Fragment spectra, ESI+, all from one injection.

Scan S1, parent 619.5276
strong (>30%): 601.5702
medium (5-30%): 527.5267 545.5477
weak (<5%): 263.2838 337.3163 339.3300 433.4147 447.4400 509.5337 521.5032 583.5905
Best ion formula, uncertain: C39H71O5+. A better scan would help confirm this. Much of the strong signal is not assigned to this ion. Eluted at 22.4 min.

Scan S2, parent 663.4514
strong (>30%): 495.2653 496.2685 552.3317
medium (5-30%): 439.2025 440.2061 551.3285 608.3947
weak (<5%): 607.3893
Likely Tris(2,4-di-tert-butylphenyl)phosphate, CC(C)(C)c1ccc(OP(=O)(Oc2ccc(C(C)(C)C)cc2C(C)(C)C)Oc2ccc(C(C)(C)C)cc2C(C)(C)C)c(C(C)(C)C)c1 (C42H63O4P, [M+H]+). Eluted at 21.1 min.

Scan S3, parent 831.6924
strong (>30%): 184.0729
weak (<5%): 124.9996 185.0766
Ion C47H96N2O7P+, likely [M+H]+ of C47H95N2O7P; structure open. Estimated probability 0.85. Eluted at 22.5 min.
Annotated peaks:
- m/z 184.0729 C5H15NO4P+
- m/z 124.9996 C2H6O4P+

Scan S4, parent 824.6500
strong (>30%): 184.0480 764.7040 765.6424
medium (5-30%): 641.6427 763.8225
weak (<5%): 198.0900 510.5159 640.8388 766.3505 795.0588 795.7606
Best ion formula, uncertain: C48H91NO7P+. A better scan would help confirm this. Eluted at 22.5 min.

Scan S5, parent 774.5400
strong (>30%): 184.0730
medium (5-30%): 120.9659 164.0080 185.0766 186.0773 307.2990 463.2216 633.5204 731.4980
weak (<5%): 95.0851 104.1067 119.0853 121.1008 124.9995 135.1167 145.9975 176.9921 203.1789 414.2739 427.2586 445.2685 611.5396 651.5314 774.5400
Best ion formula, uncertain: C43H78NNaO7P+. Likely class: Glycerophospholipids. A better scan would help confirm this. Estimated probability 0.74. Eluted at 21.8 min.
Annotated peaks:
- m/z 774.5400 C43H78NNaO7P+ (precursor)
- m/z 731.4980 C41H73NaO7P+
- m/z 611.5396 C41H71O3+
- m/z 463.2216 C23H37NaO6P+
- m/z 307.2990 C21H39O+
- m/z 164.0080 C2H8NNaO4P+

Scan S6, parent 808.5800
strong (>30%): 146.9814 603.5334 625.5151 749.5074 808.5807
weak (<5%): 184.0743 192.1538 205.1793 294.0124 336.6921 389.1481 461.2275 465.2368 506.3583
Best ion formula, uncertain: C44H84NNaO8P+. Likely class: Glycerophospholipids. Estimated probability 0.64. Eluted at 20.7 min.
Annotated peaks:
- m/z 808.5807 C44H84NNaO8P+ (precursor)
- m/z 749.5074 C41H75NaO8P+
- m/z 146.9814 C2H5NaO4P+

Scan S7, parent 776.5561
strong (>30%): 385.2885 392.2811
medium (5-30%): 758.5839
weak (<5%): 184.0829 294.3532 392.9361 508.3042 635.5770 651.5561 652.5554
Composition C45H79NO7P+; not identified further. A better scan would help confirm this. Eluted at 21.4 min.

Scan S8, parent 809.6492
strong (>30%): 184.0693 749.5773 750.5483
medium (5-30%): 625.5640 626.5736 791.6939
Best ion formula, uncertain: C47H90N2O6P+. A better scan would help confirm this. Eluted at 21.1 min.

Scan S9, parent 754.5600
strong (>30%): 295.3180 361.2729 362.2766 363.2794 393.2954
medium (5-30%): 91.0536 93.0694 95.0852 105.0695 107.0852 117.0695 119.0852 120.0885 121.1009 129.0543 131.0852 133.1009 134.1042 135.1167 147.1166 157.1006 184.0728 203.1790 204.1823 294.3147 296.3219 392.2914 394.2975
Low-mass fragments fit 157.1006 C12H13+, 147.1166 C11H15+, 135.1167 C10H15+, 133.1009 C10H13+, 131.0852 C10H11+, 129.0543 C6H9O3+, 121.1009 C9H13+, 119.0852 C9H11+, 117.0695 C9H9+, 107.0852 C8H11+, 105.0695 C8H9+, 95.0852 C7H11+, 93.0694 C7H9+, 91.0536 C7H7+. Eluted at 21.7 min.

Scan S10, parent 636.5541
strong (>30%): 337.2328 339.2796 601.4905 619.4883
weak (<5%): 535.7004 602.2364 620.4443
Best ion formula, uncertain: C39H74NO5+. A better scan would help confirm this. Much of the strong signal is not assigned to this ion. Eluted at 22.5 min.

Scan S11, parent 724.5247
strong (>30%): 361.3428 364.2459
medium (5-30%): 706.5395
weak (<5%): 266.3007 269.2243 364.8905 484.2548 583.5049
Best ion formula, uncertain: C41H75NO7P+. A better scan would help confirm this. Estimated probability 0.79. Eluted at 20.0 min.
Annotated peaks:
- m/z 364.2459 C21H34NO4+

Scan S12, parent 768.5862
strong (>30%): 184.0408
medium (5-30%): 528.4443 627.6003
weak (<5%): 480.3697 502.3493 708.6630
Best ion formula, uncertain: C44H83NO7P+. Eluted at 20.4 min.

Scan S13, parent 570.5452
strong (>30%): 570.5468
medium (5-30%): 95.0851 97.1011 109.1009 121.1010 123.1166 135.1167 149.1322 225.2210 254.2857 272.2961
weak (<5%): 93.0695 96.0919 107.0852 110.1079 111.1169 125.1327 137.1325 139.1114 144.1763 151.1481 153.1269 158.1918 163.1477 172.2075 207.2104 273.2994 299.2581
Low-mass fragments fit 163.1477 C12H19+, 153.1269 C10H17O+, 151.1481 C11H19+, 149.1322 C11H17+, 139.1114 C9H15O+, 137.1325 C10H17+, 135.1167 C10H15+, 125.1327 C9H17+, 123.1166 C9H15+, 121.1010 C9H13+, 111.1169 C8H15+, 109.1009 C8H13+, 107.0852 C8H11+, 97.1011 C7H13+, 95.0851 C7H11+, 93.0695 C7H9+. Eluted at 22.6 min.

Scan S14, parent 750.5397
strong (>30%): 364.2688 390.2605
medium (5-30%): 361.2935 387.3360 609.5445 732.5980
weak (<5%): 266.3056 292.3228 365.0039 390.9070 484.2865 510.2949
Best ion formula, uncertain: C43H77NO7P+. Eluted at 20.1 min.

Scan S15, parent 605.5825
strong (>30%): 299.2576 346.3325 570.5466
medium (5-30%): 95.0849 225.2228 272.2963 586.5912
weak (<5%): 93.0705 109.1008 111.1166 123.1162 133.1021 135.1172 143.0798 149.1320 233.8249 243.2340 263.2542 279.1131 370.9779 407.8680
Precursor loses H2O + NH3 to 570.5466. Low-mass fragments fit 95.0849 C7H11+. Eluted at 22.6 min.

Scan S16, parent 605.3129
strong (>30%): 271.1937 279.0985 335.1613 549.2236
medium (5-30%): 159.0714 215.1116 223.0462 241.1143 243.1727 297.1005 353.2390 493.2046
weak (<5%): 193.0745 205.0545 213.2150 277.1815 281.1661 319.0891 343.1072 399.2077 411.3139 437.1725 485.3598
Composition C33H51O6P2+; not identified further. A better scan would help confirm this. Eluted at 20.3 min.

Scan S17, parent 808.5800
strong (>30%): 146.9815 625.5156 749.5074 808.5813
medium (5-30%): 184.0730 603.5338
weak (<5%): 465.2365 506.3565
Best ion formula, uncertain: C44H84NNaO8P+. Estimated probability 0.64. Eluted at 20.9 min.
Annotated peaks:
- m/z 808.5813 C44H84NNaO8P+ (precursor)
- m/z 749.5074 C41H75NaO8P+
- m/z 603.5338 C39H71O4+
- m/z 146.9815 C2H5NaO4P+

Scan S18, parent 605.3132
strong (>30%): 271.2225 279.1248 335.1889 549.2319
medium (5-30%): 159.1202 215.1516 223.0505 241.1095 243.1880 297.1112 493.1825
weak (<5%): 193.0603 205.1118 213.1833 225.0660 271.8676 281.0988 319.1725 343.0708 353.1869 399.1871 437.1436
Composition C33H51O6P2+; not identified further. A better scan would help confirm this. Eluted at 20.1 min.

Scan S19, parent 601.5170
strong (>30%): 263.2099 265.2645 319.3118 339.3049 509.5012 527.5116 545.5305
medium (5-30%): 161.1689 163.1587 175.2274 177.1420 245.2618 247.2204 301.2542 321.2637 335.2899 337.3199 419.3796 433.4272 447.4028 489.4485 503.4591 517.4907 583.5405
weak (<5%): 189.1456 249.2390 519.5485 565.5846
Best ion formula, uncertain: C39H69O4+. A better scan would help confirm this. Eluted at 22.4 min.

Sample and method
Instrument: LTQ Velos ETD
Study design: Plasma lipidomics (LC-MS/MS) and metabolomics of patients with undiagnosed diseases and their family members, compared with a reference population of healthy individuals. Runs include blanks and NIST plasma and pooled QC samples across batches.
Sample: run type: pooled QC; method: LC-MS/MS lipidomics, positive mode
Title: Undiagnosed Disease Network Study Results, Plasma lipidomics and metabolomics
